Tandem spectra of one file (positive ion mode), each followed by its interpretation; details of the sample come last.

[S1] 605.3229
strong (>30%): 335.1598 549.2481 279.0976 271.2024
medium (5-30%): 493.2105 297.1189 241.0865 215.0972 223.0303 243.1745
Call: Likely Bis (2,4-di-tert-butylphenyl) pentaerythritol diphosphite, CC(C)(C)c1ccc(OP2OCC3(CO2)COP(Oc2ccc(C(C)(C)C)cc2C(C)(C)C)OC3)c(C(C)(C)C)c1 (C33H50O6P2, [M+H]+). This scan alone may not settle the call. (p = 0.73). RT = 47.4 min.
Structure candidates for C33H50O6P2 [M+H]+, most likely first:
  0.73 Bis (2,4-di-tert-butylphenyl) pentaerythritol diphosphite, CC(C)(C)c1ccc(OP2OCC3(CO2)COP(Oc2ccc(C(C)(C)C)cc2C(C)(C)C)OC3)c(C(C)(C)C)c1
  0.27 something else
Peak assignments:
  223.0303: C7H13O4P2+

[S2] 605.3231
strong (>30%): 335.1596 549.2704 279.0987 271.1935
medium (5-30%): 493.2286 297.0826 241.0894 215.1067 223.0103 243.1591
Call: The ion is C33H51O6P2+. This scan alone may not settle the call. RT = 48.4 min

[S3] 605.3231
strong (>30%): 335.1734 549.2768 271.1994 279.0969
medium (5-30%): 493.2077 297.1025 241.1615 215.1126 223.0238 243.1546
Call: Likely Bis (2,4-di-tert-butylphenyl) pentaerythritol diphosphite, CC(C)(C)c1ccc(OP2OCC3(CO2)COP(Oc2ccc(C(C)(C)C)cc2C(C)(C)C)OC3)c(C(C)(C)C)c1 (C33H50O6P2, [M+H]+). Class: Benzene and substituted derivatives. This scan alone may not settle the call. (p = 0.73). RT = 48.4 min.
Structure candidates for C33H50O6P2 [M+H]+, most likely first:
  0.73 Bis (2,4-di-tert-butylphenyl) pentaerythritol diphosphite, CC(C)(C)c1ccc(OP2OCC3(CO2)COP(Oc2ccc(C(C)(C)C)cc2C(C)(C)C)OC3)c(C(C)(C)C)c1
  0.27 something else
Peak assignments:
  241.1615: C17H21O+

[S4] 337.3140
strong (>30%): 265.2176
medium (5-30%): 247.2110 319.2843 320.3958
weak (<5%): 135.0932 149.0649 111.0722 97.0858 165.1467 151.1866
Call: The ion is C22H41O2+. This scan alone may not settle the call. RT = 48.4 min

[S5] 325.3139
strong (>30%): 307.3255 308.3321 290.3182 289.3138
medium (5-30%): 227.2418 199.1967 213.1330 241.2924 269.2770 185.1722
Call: The ion is C21H41O2+. This scan alone may not settle the call. Much of the strong signal is not assigned to this ion. RT = 47.3 min

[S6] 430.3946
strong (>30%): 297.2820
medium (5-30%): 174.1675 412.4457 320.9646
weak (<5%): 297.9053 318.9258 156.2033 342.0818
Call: The ion is C25H52NO4+. This scan alone may not settle the call. (p = 0.97). RT = 46.8 min.
Peak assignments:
  297.2820: C19H37O2+

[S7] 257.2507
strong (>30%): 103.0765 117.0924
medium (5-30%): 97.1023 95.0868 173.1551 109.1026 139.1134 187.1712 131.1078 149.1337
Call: Tentative composition C16H33O2+. (p = 0.80). RT = 46.5 min.
Structure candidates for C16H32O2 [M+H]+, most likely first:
  0.18 Methyl pentadecanoate, CCCCCCCCCCCCCCC(=O)OC
  0.82 something else
Peak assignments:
  187.1712: C11H23O2+ loss of C5H10
  173.1551: C10H21O2+ loss of C6H12
  139.1134: C9H15O+
  131.1078: C7H15O2+
  117.0924: C6H13O2+
  109.1026: C8H13+
  103.0765: C5H11O2+
  97.1023: C7H13+
  95.0868: C7H11+

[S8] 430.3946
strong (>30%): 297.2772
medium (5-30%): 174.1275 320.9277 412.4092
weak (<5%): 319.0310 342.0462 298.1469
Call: The ion is C25H52NO4+. This scan alone may not settle the call. RT = 46.8 min

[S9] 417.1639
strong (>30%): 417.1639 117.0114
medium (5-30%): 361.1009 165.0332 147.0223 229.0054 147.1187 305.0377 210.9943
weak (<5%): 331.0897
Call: Tentatively CC(C)(C)c1ccc(OP2OCC3(COP(O)OC3)CO2)c(C(C)(C)C)c1 or a related isomer (C19H30O6P2, [M+H]+). (p = 0.52). RT = 48.2 min.
Structure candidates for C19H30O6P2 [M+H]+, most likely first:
  0.35 CC(C)(C)c1ccc(OP2OCC3(COP(O)OC3)CO2)c(C(C)(C)C)c1
  0.03 CC(C)(C)c1cccc(C(C)(C)C)c1OP1OCC2(COP(O)OC2)CO1 (in silico)
  0.62 something else
Peak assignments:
  417.1639: C19H31O6P2+ (precursor)
  361.1009: C15H23O6P2+ loss of C4H8
  331.0897: C14H21O5P2+ loss of C5H10O
  305.0377: C11H15O6P2+
  229.0054: C5H11O6P2+
  210.9943: C5H9O5P2+
  147.1187: C11H15+
  147.0223: C5H8O3P+

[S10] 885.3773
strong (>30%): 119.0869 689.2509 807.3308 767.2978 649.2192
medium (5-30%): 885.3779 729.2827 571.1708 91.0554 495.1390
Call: C53H59O8P2+; most likely C53H58O8P2 as [M+H]+. No structure assigned. (p = 0.74). RT = 47.7 min.
Structure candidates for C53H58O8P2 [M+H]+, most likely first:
  0.41 CC(C)(c1ccccc1)c1ccc(OP2(=O)OCC3(CO2)COP(=O)(Oc2ccc(C(C)(C)c4ccccc4)cc2C(C)(C)c2ccccc2)OC3)c(C(C)(C)c2ccccc2)c1
  0.59 something else
Peak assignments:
  885.3779: C53H59O8P2+ (precursor)
  807.3308: C47H53O8P2+ loss of C6H6
  729.2827: C41H47O8P2+
  571.1708: C29H33O8P2+
  119.0869: C9H11+
  91.0554: C7H7+

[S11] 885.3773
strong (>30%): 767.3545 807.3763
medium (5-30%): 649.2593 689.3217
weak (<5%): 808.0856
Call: Tentatively CC(C)(c1ccccc1)c1ccc(OP2(=O)OCC3(CO2)COP(=O)(Oc2ccc(C(C)(C)c4ccccc4)cc2C(C)(C)c2ccccc2)OC3)c(C(C)(C)c2ccccc2)c1 (C53H58O8P2, [M+H]+). This scan alone may not settle the call. (p = 0.64). RT = 47.7 min.
Structure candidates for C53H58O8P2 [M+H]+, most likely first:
  0.64 CC(C)(c1ccccc1)c1ccc(OP2(=O)OCC3(CO2)COP(=O)(Oc2ccc(C(C)(C)c4ccccc4)cc2C(C)(C)c2ccccc2)OC3)c(C(C)(C)c2ccccc2)c1
  0.36 something else
Peak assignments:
  767.3545: C49H53O4P2+
  649.2593: C43H38O4P+

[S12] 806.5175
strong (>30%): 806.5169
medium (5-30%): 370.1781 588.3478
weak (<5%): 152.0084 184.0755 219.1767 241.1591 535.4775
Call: Tentatively CC(C)Cc1cc(Cn2c(=O)n(Cc3cc(CC(C)C)c(O)c(C(C)(C)C)c3)c(=O)n(Cc3cc(CC(C)C)c(O)c(C(C)(C)C)c3)c2=O)cc(C(C)(C)C)c1O or a related isomer (C48H69N3O6, [M+Na]+). Class: Benzene and substituted derivatives. (p = 0.51). RT = 46.7 min.
Structure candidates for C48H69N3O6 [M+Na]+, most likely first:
  0.30 Irganox 3114, CC(C)(C)c1cc(Cn2c(=O)n(Cc3cc(C(C)(C)C)c(O)c(C(C)(C)C)c3)c(=O)n(Cc3cc(C(C)(C)C)c(O)c(C(C)(C)C)c3)c2=O)cc(C(C)(C)C)c1O
  0.03 CC(C)Cc1cc(Cn2c(=O)n(Cc3cc(CC(C)C)c(O)c(C(C)(C)C)c3)c(=O)n(Cc3cc(CC(C)C)c(O)c(C(C)(C)C)c3)c2=O)cc(C(C)(C)C)c1O
  0.67 something else
Peak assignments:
  806.5169: C48H69N3NaO6+ (precursor)
  370.1781: C18H25N3NaO4+
  241.1591: C15H22NaO+
  219.1767: C15H23O+
  184.0755: C10H11NNaO+
  152.0084: C3H3N3NaO3+

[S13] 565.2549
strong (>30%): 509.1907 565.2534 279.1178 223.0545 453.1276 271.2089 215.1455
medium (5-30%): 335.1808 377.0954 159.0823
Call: Tentative composition C29H43O7P2+. (p = 0.58). RT = 46.8 min.
Peak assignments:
  565.2534: C29H43O7P2+ (precursor)
  509.1907: C25H35O7P2+ loss of C4H8
  453.1276: C21H27O7P2+
  377.0954: C15H23O7P2+
  335.1808: C19H28O3P+
  279.1178: C15H20O3P+
  271.2089: C19H27O+
  223.0545: C11H12O3P+
  215.1455: C15H19O+
  159.0823: C11H11O+

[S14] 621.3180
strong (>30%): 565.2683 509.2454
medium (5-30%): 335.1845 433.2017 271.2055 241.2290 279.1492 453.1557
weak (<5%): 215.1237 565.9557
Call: The ion is C33H51O7P2+. This scan alone may not settle the call. RT = 47.1 min

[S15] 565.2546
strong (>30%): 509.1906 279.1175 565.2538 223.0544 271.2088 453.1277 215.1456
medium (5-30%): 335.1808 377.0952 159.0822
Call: Tentative composition C29H43O7P2+. (p = 0.58). RT = 48.9 min.
Peak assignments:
  565.2538: C29H43O7P2+ (precursor)
  509.1906: C25H35O7P2+ loss of C4H8
  453.1277: C21H27O7P2+
  377.0952: C15H23O7P2+
  335.1808: C19H28O3P+
  279.1175: C15H20O3P+
  271.2088: C19H27O+
  223.0544: C11H12O3P+
  215.1456: C15H19O+
  159.0822: C11H11O+

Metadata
Sample origin: Mus musculus
MS platform: LTQ Orbitrap Velos
Preparation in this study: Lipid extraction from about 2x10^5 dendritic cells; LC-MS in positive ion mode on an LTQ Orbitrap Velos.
Treatment: mock inoculum
Method: lipidomics, positive mode, LTQ Orbitrap Velos
Time: 24 h
Material: dendritic cells
Dataset: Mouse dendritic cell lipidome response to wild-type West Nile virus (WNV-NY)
Keywords: omics, proteomics, West Nile virus
